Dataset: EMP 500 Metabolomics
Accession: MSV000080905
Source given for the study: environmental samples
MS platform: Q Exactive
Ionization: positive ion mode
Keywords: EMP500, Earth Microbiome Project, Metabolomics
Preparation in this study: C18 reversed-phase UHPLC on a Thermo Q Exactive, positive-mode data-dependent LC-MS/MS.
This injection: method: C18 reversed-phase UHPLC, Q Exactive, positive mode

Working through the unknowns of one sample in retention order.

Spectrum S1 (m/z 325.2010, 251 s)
#1 57.070 (15) [C4H9+]
#2 111.044 (5) [C6H7O2+]
#3 115.039 (4)
#4 153.055 (8) [C8H9O3+]
#5 181.050 (5) [C9H9O4+]
#6 191.107 (6) [C12H15O2+]
#7 193.159 (8) [C13H21O+]
#8 209.118 (100) [C12H17O3+]
#9 210.121 (7)
#10 237.112 (82) [C13H17O4+ (loss of C5H12O)]
#11 238.116 (6)
#12 269.138 (19) [C14H21O5+ (loss of C4H8)]
#13 293.174 (6) [C17H25O4+ (loss of CH4O)]
#14 325.201 (5) [C18H29O5+ precursor]
Annotation: Likely formula C18H28O5 ([M+H]+, ion C18H29O5+).

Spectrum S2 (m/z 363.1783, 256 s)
#1 57.070 (11) [C4H9+]
#2 151.112 (2) [C10H15O+]
#3 153.052 (2) [C6H10NaO3+]
#4 175.112 (3) [C12H15O+]
#5 179.108 (3) [C11H15O2+]
#6 190.097 (18)
#7 193.086 (3) [C11H13O3+]
#8 193.122 (2) [C12H17O2+]
#9 231.175 (2) [C16H23O+]
#10 247.094 (9) [C12H16NaO4+]
#11 249.149 (4) [C15H21O3+]
#12 249.185 (10) [C16H25O2+]
#13 303.157 (8) [C16H24NaO4+ (loss of C2H4O2)]
#14 363.178 (100) [C18H28NaO6+ precursor]
Annotation: Likely formula C18H28O6 ([M+Na]+, ion C18H28NaO6+).

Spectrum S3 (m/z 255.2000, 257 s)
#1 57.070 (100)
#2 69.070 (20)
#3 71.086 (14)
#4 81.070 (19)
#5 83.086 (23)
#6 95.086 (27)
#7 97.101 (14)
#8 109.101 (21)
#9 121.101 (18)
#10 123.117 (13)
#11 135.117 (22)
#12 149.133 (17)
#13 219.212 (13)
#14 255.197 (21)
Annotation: Formula: undetermined. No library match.
